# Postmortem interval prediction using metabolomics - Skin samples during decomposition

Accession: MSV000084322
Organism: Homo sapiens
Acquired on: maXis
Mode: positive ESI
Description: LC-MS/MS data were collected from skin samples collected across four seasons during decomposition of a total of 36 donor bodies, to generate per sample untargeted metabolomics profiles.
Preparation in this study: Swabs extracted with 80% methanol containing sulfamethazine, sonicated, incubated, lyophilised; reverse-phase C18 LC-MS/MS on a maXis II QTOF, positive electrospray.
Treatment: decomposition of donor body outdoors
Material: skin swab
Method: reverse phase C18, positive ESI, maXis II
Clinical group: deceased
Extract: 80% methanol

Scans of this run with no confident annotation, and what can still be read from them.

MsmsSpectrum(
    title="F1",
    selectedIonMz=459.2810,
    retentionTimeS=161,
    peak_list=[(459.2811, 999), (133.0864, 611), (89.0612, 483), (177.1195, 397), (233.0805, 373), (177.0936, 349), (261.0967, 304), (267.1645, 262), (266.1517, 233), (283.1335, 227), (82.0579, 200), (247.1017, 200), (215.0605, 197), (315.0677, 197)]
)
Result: Ion formula C20H43O11+; adduct and structure open. This scan alone may not settle the call. Much of the strong signal is not assigned to this ion.

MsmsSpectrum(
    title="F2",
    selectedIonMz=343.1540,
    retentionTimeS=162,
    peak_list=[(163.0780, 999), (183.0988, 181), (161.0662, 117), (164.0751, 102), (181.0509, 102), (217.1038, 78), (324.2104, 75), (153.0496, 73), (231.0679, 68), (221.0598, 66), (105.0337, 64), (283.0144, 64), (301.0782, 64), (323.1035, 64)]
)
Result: Best ion formula, uncertain: C20H23O5+. Much of the strong signal is not assigned to this ion.

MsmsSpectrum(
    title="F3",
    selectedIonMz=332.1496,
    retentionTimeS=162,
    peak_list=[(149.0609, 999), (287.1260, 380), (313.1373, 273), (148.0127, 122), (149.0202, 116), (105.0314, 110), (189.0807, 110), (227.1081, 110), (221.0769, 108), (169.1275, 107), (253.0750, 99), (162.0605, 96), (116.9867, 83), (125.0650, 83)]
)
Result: Best ion formula, uncertain: C18H22NO5+. Estimated probability 0.81.
Fragment ions: 287.1260 C17H19O4+ loss of CH3NO; 227.1081 C15H15O2+; 149.0609 C9H9O2+

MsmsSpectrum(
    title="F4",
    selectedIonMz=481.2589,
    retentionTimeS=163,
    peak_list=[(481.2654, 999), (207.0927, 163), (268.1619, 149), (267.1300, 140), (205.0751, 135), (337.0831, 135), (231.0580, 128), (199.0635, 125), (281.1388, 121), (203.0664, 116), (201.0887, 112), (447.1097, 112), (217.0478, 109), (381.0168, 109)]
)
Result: Best ion formula, uncertain: C20H42NaO11+. Another ion of the same compound would help confirm this.

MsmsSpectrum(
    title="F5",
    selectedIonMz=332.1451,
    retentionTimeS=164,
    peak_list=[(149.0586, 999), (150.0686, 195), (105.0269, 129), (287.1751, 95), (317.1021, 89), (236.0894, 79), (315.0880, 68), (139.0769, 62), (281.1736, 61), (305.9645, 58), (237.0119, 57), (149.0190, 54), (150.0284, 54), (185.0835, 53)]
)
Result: Best ion formula, uncertain: C18H22NO5+. This scan alone may not settle the call. Estimated probability 0.89.
Fragment ions: 236.0894 C12H14NO4+ loss of C6H8O; 149.0586 C9H9O2+; 139.0769 C8H11O2+

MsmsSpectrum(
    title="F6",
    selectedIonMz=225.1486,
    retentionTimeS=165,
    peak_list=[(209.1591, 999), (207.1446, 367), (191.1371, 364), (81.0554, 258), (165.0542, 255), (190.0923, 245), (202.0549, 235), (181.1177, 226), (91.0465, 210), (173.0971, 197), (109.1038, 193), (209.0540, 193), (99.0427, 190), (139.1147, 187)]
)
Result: Best ion formula, uncertain: C13H21O3+. This scan alone may not settle the call. Much of the strong signal is not assigned to this ion.

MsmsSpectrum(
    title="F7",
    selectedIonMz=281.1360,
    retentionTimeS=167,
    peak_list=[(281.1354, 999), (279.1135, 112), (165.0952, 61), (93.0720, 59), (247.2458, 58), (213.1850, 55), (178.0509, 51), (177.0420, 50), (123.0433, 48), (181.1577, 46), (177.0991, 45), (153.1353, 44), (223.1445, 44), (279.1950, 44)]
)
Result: Unassigned.

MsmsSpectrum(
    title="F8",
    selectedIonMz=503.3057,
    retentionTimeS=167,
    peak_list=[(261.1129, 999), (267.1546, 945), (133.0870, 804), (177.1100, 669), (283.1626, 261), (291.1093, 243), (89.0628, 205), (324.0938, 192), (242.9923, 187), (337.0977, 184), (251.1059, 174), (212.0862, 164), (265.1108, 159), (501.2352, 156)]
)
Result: Ion formula C22H47O12+; adduct and structure open. This scan alone may not settle the call.

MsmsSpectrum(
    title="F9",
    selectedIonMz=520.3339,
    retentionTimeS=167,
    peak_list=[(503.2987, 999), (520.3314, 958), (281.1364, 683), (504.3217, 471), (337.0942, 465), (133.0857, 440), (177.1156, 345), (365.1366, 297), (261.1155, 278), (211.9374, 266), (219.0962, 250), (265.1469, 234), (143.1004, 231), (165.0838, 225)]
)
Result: Best ion formula, uncertain: C22H50NO12+. This scan alone may not settle the call.

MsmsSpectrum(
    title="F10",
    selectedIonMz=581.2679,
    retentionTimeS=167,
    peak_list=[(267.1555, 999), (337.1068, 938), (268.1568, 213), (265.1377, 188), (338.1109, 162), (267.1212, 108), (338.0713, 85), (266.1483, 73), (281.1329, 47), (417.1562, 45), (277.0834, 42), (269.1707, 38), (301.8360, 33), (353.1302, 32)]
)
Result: Ion C31H42NaO9+, likely [M+Na]+ of C31H42O9; structure open. This scan alone may not settle the call. Estimated probability 0.72.
Fragment ions: 267.1555 C13H24NaO4+

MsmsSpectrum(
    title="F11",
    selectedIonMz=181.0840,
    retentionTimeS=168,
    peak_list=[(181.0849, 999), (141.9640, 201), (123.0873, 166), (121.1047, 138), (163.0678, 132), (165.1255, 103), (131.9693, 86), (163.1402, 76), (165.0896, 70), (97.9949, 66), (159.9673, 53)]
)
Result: Best ion formula, uncertain: C10H13O3+. This scan alone may not settle the call.

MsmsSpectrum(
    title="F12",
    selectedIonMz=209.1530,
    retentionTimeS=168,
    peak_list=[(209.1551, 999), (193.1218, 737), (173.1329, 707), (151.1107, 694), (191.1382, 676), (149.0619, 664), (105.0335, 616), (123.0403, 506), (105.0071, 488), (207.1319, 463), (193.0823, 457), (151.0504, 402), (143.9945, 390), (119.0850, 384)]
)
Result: Ion formula C13H21O2+; adduct and structure open.

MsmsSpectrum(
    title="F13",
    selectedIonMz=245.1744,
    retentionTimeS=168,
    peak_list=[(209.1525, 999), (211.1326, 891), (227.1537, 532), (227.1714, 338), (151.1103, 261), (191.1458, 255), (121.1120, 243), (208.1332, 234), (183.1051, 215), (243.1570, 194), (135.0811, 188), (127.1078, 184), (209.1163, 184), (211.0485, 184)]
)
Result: Best ion formula, uncertain: C13H25O4+.

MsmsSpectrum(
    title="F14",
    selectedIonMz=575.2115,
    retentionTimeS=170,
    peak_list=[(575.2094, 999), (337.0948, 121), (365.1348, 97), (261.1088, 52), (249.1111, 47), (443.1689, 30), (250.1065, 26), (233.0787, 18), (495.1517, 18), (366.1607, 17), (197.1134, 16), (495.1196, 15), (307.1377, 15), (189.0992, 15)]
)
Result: Best ion formula, uncertain: C27H36NaO12+. This scan alone may not settle the call. Estimated probability 0.69.
Fragment ions: 575.2094 C27H36NaO12+ (precursor); 443.1689 C22H28NaO8+; 365.1348 C20H22NaO5+; 337.0948 C16H17O8+; 261.1088 C13H18NaO4+; 197.1134 C9H18NaO3+

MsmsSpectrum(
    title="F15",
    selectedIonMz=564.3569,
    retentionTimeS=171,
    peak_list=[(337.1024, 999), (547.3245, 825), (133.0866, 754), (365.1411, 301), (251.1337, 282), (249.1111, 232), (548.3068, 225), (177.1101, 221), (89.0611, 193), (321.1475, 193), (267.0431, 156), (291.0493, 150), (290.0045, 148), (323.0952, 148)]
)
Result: Best ion formula, uncertain: C24H54NO13+.

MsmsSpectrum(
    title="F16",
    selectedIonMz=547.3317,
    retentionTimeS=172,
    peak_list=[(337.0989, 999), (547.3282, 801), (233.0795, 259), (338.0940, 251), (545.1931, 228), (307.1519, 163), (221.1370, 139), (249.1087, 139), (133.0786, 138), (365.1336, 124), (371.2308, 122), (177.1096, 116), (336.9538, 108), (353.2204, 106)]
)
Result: Likely dodecaethylene glycol, OCCOCCOCCOCCOCCOCCOCCOCCOCCOCCOCCOCCO (C24H50O13, [M+H]+). Class: Organooxygen compounds. This scan alone may not settle the call. Estimated probability 0.71.
Fragment ions: 547.3282 C24H51O13+ (precursor); 371.2308 C16H35O9+; 353.2204 C16H33O8+; 337.0989 C9H21O13+; 233.0795 C13H13O4+; 221.1370 C10H21O5+
Chance of each structure for C24H50O13 [M+H]+: 71% dodecaethylene glycol, OCCOCCOCCOCCOCCOCCOCCOCCOCCOCCOCCOCCO; 29% something else

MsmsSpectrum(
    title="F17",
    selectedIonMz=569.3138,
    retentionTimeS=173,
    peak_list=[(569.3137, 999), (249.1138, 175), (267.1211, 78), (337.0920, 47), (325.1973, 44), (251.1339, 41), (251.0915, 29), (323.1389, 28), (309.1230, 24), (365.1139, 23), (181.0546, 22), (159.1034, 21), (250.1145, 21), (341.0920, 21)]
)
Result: Likely dodecaethylene glycol, OCCOCCOCCOCCOCCOCCOCCOCCOCCOCCOCCOCCO (C24H50O13, [M+Na]+). Class: Organooxygen compounds. Another ion of the same compound would help confirm this. Estimated probability 0.70.
Fragment ions: 569.3137 C24H50NaO13+ (precursor); 249.1138 C14H17O4+; 159.1034 C8H15O3+

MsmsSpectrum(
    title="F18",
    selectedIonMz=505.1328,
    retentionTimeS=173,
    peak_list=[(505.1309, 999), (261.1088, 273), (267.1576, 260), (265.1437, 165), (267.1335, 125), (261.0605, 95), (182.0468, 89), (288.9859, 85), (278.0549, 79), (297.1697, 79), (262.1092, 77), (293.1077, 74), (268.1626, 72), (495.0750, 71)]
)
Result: Best ion formula, uncertain: C22H26NaO12+. Another ion of the same compound would help confirm this. Estimated probability 0.72.
Fragment ions: 505.1309 C22H26NaO12+ (precursor); 288.9859 C9H5O11+; 267.1335 C16H20NaO2+; 261.1088 C13H18NaO4+

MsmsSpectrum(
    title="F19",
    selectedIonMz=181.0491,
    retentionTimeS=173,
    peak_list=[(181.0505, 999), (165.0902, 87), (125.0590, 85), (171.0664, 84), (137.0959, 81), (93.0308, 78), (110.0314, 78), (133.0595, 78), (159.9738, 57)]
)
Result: Best ion formula, uncertain: C9H9O4+. This scan alone may not settle the call.

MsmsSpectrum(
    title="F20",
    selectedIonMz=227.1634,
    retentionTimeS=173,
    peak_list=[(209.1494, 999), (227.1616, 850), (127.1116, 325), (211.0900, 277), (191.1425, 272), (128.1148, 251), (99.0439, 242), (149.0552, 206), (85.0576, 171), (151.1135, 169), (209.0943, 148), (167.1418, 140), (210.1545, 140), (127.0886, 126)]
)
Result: Best ion formula, uncertain: C13H23O3+.

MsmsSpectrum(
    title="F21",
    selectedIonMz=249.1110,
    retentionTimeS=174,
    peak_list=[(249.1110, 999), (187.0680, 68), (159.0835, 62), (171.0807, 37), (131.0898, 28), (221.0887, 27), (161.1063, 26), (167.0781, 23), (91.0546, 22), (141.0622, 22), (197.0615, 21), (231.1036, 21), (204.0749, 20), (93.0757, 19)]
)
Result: Best ion formula, uncertain: C14H17O4+. This scan alone may not settle the call.

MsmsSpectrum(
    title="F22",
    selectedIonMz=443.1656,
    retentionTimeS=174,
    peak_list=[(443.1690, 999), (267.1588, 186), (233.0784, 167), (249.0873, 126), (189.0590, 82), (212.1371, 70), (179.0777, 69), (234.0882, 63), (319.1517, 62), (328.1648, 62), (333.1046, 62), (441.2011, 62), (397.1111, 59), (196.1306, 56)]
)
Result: Ion formula C22H28NaO8+; adduct and structure open. This scan alone may not settle the call.

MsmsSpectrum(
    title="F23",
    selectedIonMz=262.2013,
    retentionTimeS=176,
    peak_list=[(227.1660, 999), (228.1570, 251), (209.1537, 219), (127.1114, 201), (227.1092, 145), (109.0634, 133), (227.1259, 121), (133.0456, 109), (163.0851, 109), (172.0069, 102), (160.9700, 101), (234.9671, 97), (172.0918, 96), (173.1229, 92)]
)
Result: Best ion formula, uncertain: C13H28NO4+. Estimated probability 0.59.
Fragment ions: 228.1570 C12H22NO3+ loss of CH6O; 227.1660 C13H23O3+ loss of H2O + NH3; 209.1537 C13H21O2+ loss of 2 H2O + NH3; 127.1114 C8H15O+; 109.0634 C7H9O+

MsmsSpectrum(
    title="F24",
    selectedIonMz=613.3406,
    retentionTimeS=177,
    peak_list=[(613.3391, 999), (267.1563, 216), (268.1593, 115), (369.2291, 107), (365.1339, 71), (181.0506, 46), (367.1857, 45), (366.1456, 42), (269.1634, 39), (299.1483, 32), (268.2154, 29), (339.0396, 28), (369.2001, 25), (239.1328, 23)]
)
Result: Ion formula C26H54NaO14+; adduct and structure open. Another ion of the same compound would help confirm this.

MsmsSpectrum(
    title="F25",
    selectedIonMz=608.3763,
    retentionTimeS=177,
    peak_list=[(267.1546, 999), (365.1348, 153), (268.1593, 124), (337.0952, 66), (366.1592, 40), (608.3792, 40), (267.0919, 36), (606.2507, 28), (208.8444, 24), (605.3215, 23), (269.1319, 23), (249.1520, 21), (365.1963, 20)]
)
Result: Best ion formula, uncertain: C26H58NO14+. Another ion of the same compound would help confirm this. Much of the strong signal is not assigned to this ion.

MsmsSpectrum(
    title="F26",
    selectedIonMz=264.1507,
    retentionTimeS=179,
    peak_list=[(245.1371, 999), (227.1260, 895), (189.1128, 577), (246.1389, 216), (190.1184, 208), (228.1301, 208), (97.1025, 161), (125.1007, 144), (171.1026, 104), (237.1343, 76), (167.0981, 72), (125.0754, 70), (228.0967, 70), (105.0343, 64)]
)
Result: Ion C12H23O6+, likely [M+H]+ of C12H22O6; structure open. The selected precursor is its M+1 isotope peak. Estimated probability 0.71.

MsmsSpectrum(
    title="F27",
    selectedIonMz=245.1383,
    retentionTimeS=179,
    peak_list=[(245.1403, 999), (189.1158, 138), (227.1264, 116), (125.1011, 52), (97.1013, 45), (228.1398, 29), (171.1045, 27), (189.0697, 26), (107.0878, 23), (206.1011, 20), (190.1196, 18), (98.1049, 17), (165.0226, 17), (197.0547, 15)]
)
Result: Best ion formula, uncertain: C12H21O5+.

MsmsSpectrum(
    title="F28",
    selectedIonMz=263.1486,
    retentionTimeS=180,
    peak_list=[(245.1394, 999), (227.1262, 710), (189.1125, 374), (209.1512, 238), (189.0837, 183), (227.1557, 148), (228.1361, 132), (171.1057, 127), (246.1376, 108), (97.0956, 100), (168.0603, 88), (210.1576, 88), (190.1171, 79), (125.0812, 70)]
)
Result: Ion C12H23O6+, likely [M+H]+ of C12H22O6; structure open. Class: Hydroxy acids and derivatives. This scan alone may not settle the call. Estimated probability 0.93.
Fragment ions: 245.1394 C12H21O5+ loss of H2O; 227.1262 C12H19O4+ loss of 2 H2O; 189.1125 C9H17O4+ loss of C3H6O2

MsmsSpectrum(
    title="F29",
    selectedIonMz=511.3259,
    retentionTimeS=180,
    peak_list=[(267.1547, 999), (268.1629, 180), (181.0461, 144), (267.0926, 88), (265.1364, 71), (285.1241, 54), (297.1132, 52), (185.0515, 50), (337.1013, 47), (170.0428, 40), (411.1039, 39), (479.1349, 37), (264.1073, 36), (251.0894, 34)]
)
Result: Ion formula C26H48NaO8+; adduct and structure open. This scan alone may not settle the call. Estimated probability 0.93.
Fragment ions: 267.1547 C13H24NaO4+; 181.0461 C7H10NaO4+
